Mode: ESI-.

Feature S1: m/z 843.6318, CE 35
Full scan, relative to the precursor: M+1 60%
125.0963,3 (C8H13O-)
161.0959,4 (C11H13O-)
179.1064,11 (C11H15O2-)
181.1224,8 (C11H17O2-)
197.1170,9 (C11H17O3-)
225.1119,8 (C12H17O4-)
243.1222,7 (C12H19O5-)
244.8743,3
247.8118,3
255.2324,3 (C16H31O2-)
263.2381,3 (C18H31O-)
279.2309,7 (C18H31O2-)
281.2469,42 (C18H33O2-)
579.3878,15 (C33H55O8-)
581.4025,7 (C33H57O8-)
775.5287,7
815.2639,3
843.6313,100 (C51H87O9- (precursor))
Result: Best ion formula, uncertain: C51H87O9-. tR 6.7 min.

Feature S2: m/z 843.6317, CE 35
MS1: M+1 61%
112.9850,1
125.0964,2
151.1116,3 (C10H15O-)
161.0961,5 (C11H13O-)
179.1064,14 (C11H15O2-)
197.1170,21 (C11H17O3-)
223.0961,2 (C12H15O4-)
241.1068,3 (C12H17O5-)
263.2363,3 (C18H31O-)
281.2468,42 (C18H33O2-)
315.1436,1
443.3510,1
461.3607,2 (C29H49O4-)
579.3876,16 (C33H55O8-)
775.5291,3
843.6309,100 (C51H87O9- (precursor))
Result: Best ion formula, uncertain: C51H87O9-. tR 6.6 min.

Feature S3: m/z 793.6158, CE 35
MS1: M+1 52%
100.9328,3
137.0962,4 (C9H13O-)
155.1066,27 (C9H15O2-)
158.9745,4
171.1013,4 (C9H15O3-)
199.0961,7 (C10H15O4-)
217.1066,4 (C10H17O5-)
229.9000,2
255.2311,22 (C16H31O2-)
273.1331,2 (C13H21O6-)
281.2467,22 (C18H33O2-)
291.1434,3 (C13H23O7-)
396.2510,2
504.6747,2
529.3719,10 (C29H53O8-)
555.3878,10 (C31H55O8-)
627.4980,2
793.6159,100 (C47H85O9- (precursor))
Result: Best ion formula, uncertain: C47H85O9-. tR 6.7 min.

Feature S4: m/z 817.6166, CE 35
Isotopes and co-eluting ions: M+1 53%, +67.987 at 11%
99.0079,4 (C4H3O3-)
179.1066,8 (C11H15O2-)
181.1220,11 (C11H17O2-)
197.1170,11 (C11H17O3-)
207.1009,5 (C12H15O3-)
225.1118,14 (C12H17O4-)
243.1220,6 (C12H19O5-)
255.2312,19 (C16H31O2-)
267.2312,4 (C17H31O2-)
279.2309,6 (C18H31O2-)
281.2465,18 (C18H33O2-)
401.9968,3
495.8949,3
553.3715,9 (C31H53O8-)
555.3876,9 (C31H55O8-)
579.3885,7 (C33H55O8-)
750.8764,4
817.6158,100 (C49H85O9- (precursor))
Result: Ion C49H85O9-, likely [M-H]- of C49H86O9; structure open. Class: Glycerolipids. tR 6.7 min.

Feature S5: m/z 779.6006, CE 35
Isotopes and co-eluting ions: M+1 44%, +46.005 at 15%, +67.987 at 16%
102.8628,17
125.0599,41 (C7H9O2-)
125.0961,32 (C8H13O-)
130.9380,17
135.1550,21
136.8291,20
143.0710,17 (C7H11O3-)
145.0156,18
162.1514,21
169.0491,42 (C8H9O4-)
187.0596,66 (C8H11O5-)
250.9348,24
255.2312,100 (C16H31O2-)
281.2470,66 (C18H33O2-)
353.2422,22
400.3885,27
458.1411,24
735.5654,40
Result: Best ion formula, uncertain: C46H83O9-. tR 6.6 min.

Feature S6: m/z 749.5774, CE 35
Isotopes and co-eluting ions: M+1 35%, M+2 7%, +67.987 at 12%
168.0420,14 (C4H11NO4P-)
689.5566,100 (C38H78N2O6P- loss of C2H4O2)
Result: Probably SM 34:0;O2, C39H81N2O6P, as [M+HCOO]-. tR 6.8 min.

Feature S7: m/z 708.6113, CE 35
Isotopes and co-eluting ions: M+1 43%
88.8658,7
115.0863,8
125.0975,11 (C8H13O-)
212.8260,9
224.1087,9 (C15H14NO-)
301.3642,7
360.4454,8
431.9590,8
651.9501,10
662.6113,100 (C42H80NO4- loss of CH2O2)
Result: A weak lead: Cer 42:2;O3, C42H81NO4, [M+HCOO]-. tR 6.8 min.

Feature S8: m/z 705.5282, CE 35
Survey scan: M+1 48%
113.0245,100 (C5H5O3-)
116.1484,4
131.0348,9 (C5H7O4-)
253.2167,11 (C16H29O2-)
281.2481,9 (C18H33O2-)
321.9119,4
326.8995,4
420.7342,4
469.3182,18 (C26H45O7-)
636.7330,5
655.5663,5
705.5327,37 (C42H73O8- (precursor))
Result: Best ion formula, uncertain: C42H73O8-. tR 6.6 min.

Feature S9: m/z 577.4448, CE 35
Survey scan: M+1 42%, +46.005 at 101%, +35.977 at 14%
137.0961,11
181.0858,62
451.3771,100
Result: Ranked ion formulas (unconfirmed): C35H61O6-, score 0.78. The first would be C35H62O6 as [M-H]-. Under C35H61O6-: assigned ions: 451.3771 C28H51O4-, 181.0858 C10H13O3-, 137.0961 C9H13O-. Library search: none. tR 6.6 min.

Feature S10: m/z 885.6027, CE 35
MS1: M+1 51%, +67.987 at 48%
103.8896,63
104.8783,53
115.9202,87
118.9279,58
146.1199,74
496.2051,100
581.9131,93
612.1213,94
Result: Best ion formula, uncertain: C50H86NaO11-. This ion alone may not settle the call. Much of the strong signal is not assigned to this ion. tR 6.6 min.

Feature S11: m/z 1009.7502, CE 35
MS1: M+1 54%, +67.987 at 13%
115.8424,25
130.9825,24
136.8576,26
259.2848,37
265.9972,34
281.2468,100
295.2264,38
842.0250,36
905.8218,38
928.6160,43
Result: Best ion formula, uncertain: C65H101O8-. tR 6.6 min.

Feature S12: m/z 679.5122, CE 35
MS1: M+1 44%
105.1308,14
113.0237,100 (C5H5O3-)
136.9319,14
148.0007,14
190.9525,12
193.0811,13
254.2240,14
255.2308,17 (C16H31O2-)
279.0644,15
308.3230,13
679.5136,44 (C40H71O8- (precursor))
Result: Best ion formula, uncertain: C40H71O8-. This scan alone may not settle the call. tR 6.7 min.

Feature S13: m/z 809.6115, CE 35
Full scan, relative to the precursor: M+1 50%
106.9087,3
131.9797,3
215.0909,4 (C10H15O5-)
215.2406,5
255.2312,25 (C16H31O2-)
281.2475,6 (C18H33O2-)
351.0537,4
706.9894,5
727.8245,5
809.6105,100 (C47H85O10- (precursor))
Result: Best ion formula, uncertain: C47H85O10-. This scan alone may not settle the call. tR 6.6 min.

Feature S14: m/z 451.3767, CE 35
81.9198,24
127.9182,20
137.0960,20 (C9H13O-)
150.0657,22
151.0057,18
181.0859,66 (C10H13O3-)
451.3772,100 (C28H51O4- (precursor))
Result: Best ion formula, uncertain: C28H51O4-. This scan alone may not settle the call. The spectrum may be mixed. tR 6.6 min.

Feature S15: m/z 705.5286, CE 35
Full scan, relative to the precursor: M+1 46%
101.0818,4
113.0245,100 (C5H5O3-)
148.8206,4
163.0622,4
166.0165,4
182.0992,4
225.0053,4
253.2168,6 (C16H29O2-)
266.1295,4
281.2489,13 (C18H33O2-)
285.2050,4 (C16H29O4-)
309.2374,4
441.2867,15 (C24H41O7-)
468.8838,4
469.3184,13 (C26H45O7-)
513.9801,4
556.7761,5
705.5341,39 (C42H73O8- (precursor))
Result: Best ion formula, uncertain: C42H73O8-. tR 6.7 min.

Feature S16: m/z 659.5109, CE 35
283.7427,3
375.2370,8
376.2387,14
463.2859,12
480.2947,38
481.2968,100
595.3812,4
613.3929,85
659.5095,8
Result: Best ion formula, uncertain: C36H72N2O6P-. Much of the strong signal is not assigned to this ion. tR 6.6 min.

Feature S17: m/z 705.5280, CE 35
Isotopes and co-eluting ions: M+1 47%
109.1479,4
113.0245,100 (C5H5O3-)
131.0348,7 (C5H7O4-)
255.2328,13 (C16H31O2-)
279.2330,9 (C18H31O2-)
302.1944,5
388.6841,4
416.1388,5
443.3015,21 (C24H43O7-)
501.9086,4
546.8275,6
560.4628,5
562.3478,4
636.1860,5
705.5332,38 (C42H73O8- (precursor))
Result: Best ion formula, uncertain: C42H73O8-. tR 6.8 min.

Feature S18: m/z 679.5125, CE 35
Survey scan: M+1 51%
99.0083,3
113.0237,100 (C5H5O3-)
131.0342,6 (C5H7O4-)
253.2158,11 (C16H29O2-)
255.2315,13 (C16H31O2-)
322.3133,4
415.2675,3
441.2833,6 (C24H41O7-)
443.2998,17 (C24H43O7-)
554.2535,3
643.8898,3
679.5131,29 (C40H71O8- (precursor))
Result: Ion C40H71O8-, likely [M-H]- of C40H72O8; structure open. Class: Glycerolipids. tR 6.6 min.

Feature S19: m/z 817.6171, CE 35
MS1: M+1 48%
99.0080,3 (C4H3O3-)
151.1116,3 (C10H15O-)
163.1119,4 (C11H15O-)
179.1064,11 (C11H15O2-)
181.1222,9 (C11H17O2-)
197.1168,13 (C11H17O3-)
207.1012,4 (C12H15O3-)
225.1118,17 (C12H17O4-)
237.2214,3 (C16H29O-)
243.1223,7 (C12H19O5-)
253.2154,6 (C16H29O2-)
255.2311,22 (C16H31O2-)
279.2314,3 (C18H31O2-)
281.2466,23 (C18H33O2-)
553.3702,10 (C31H53O8-)
555.3873,6 (C31H55O8-)
579.3882,8 (C33H55O8-)
817.6160,100 (C49H85O9- (precursor))
Result: Ion C49H85O9-, likely [M-H]- of C49H86O9; structure open. Class: Glycerolipids. tR 6.6 min.

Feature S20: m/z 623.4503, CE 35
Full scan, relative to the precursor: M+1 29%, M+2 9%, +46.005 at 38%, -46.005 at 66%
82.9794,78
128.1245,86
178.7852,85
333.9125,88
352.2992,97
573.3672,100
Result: The ion is C34H62F3O6-. This ion alone may not settle the call. Much of the strong signal is not assigned to this ion. tR 6.7 min.

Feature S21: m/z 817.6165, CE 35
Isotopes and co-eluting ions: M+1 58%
99.0081,2 (C4H3O3-)
112.9848,15
161.0962,2 (C11H13O-)
179.1066,9 (C11H15O2-)
197.1170,14 (C11H17O3-)
207.1012,2 (C12H15O3-)
225.1118,7 (C12H17O4-)
237.2209,3 (C16H29O-)
241.1066,4 (C12H17O5-)
243.1220,2 (C12H19O5-)
253.2155,3 (C16H29O2-)
255.2314,19 (C16H31O2-)
281.2468,25 (C18H33O2-)
553.3718,15 (C31H53O8-)
579.3882,6 (C33H55O8-)
581.4026,4 (C33H57O8-)
689.5574,7 (C39H77O9- loss of C10H8)
817.6164,100 (C49H85O9- (precursor))
Result: Best ion formula, uncertain: C49H85O9-. tR 6.8 min.

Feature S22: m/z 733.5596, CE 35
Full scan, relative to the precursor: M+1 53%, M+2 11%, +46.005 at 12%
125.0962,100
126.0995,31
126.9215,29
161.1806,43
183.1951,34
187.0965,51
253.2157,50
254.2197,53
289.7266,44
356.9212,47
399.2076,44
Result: Best ion formula, uncertain: C44H77O8-. This scan alone may not settle the call. Much of the strong signal is not assigned to this ion. tR 6.7 min.

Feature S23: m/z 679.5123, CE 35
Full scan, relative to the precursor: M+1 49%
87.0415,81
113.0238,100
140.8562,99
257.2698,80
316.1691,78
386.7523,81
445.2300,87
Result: Best ion formula, uncertain: C40H71O8-. This scan alone may not settle the call. Much of the strong signal is not assigned to this ion. tR 6.7 min.

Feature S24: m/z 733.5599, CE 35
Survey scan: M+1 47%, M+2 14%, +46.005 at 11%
88.9098,10
104.9373,11
125.0963,100 (C8H13O-)
126.0997,31
187.0963,64 (C9H15O4-)
253.2156,75 (C16H29O2-)
254.2191,52
255.2225,31
261.1324,33 (C12H21O6-)
280.2105,21
452.9510,21
497.3457,26 (C28H49O7-)
498.3494,66
499.3513,62
527.3821,28
557.3978,20
Result: Best ion formula, uncertain: C44H77O8-. tR 6.7 min.

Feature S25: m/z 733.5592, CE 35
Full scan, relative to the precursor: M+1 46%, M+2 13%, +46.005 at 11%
95.9405,17
125.0964,100 (C8H13O-)
126.0998,26
138.8819,21
148.0718,21
157.8170,22
185.1558,26 (C11H21O2-)
187.0966,44 (C9H15O4-)
204.1657,24
234.1837,27
240.1404,30
254.2196,32
261.1326,30 (C12H21O6-)
282.2505,33
498.3499,55
499.3523,44
526.3828,38
550.4418,28
Result: Best ion formula, uncertain: C44H77O8-. tR 6.8 min.

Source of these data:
Organism or sample type: Homo sapiens
Mass spectrometer: Obitrap ID-X Tribrid
Run details: time: 2-10 days (fresh, pre-placement); material: tibial bone; decomposition stage: Fresh; method: HILIC, negative ESI, metabolomics; clinical group: deceased body donor
Data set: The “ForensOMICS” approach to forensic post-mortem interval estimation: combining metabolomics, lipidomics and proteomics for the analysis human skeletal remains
